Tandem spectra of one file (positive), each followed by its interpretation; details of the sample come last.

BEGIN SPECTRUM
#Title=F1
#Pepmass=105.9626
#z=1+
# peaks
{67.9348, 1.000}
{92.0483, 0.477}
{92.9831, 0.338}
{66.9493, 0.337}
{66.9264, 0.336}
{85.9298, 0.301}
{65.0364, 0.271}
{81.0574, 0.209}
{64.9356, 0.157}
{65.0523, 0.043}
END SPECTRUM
Likely inorganic or metal-containing ion. Estimated probability 0.65. It comes off at 1440 s.

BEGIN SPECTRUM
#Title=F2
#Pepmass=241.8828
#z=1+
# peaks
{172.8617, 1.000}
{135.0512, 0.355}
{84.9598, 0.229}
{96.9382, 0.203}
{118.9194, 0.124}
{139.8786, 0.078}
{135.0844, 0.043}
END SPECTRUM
Likely inorganic or metal-containing ion. Estimated probability 0.65. It comes off at 1437 s.

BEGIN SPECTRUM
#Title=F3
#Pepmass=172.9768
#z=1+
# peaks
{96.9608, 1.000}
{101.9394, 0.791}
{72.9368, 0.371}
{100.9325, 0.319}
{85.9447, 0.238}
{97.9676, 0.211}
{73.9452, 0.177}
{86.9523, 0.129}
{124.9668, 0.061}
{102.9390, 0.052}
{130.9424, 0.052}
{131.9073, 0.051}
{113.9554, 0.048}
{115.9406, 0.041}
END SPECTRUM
Likely inorganic or metal-containing ion. Estimated probability 0.80. It comes off at 1439 s.

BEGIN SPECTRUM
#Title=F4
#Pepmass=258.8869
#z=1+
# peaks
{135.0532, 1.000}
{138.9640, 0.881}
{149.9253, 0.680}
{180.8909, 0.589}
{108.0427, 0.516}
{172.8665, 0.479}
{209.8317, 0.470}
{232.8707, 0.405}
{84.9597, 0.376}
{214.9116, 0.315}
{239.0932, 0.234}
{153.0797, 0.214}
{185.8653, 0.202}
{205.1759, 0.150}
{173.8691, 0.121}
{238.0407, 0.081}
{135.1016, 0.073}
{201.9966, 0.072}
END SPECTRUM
Likely inorganic or metal-containing ion. Estimated probability 0.65. It comes off at 1437 s.

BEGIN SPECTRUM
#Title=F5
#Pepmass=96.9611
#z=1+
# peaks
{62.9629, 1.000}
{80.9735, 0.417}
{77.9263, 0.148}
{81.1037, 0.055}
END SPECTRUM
Likely inorganic or metal-containing ion. A better scan would help confirm this. Estimated probability 0.77. It comes off at 1436 s.

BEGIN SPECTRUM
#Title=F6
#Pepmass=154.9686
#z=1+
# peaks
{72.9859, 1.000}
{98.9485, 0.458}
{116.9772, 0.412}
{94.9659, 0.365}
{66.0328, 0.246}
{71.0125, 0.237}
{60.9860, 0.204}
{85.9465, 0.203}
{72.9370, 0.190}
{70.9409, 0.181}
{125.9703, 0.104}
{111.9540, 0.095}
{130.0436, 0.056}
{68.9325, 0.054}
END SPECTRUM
Likely inorganic or metal-containing ion. Estimated probability 0.65. It comes off at 1440 s.

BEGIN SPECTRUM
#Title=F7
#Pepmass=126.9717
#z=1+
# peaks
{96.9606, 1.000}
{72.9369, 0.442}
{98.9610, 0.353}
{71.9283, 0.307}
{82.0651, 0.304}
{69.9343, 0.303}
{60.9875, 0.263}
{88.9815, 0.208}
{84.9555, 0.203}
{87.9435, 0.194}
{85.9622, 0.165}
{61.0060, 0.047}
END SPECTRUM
Likely inorganic or metal-containing ion. Estimated probability 0.80. It comes off at 1439 s.

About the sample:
Source: Homo sapiens
Instrument: 6540 Q-TOF LC/MS
Time: 16 h
Material: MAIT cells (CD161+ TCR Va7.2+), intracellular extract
Treatment: unstimulated control
Data set: Metabolomics Workbench ST001653 - GNPS Mucosal-Associated-Invariant-T (MAIT) cells stimulated with IL-12/IL-12, anti-CD3/CD28 or both for 16 hours
Keywords: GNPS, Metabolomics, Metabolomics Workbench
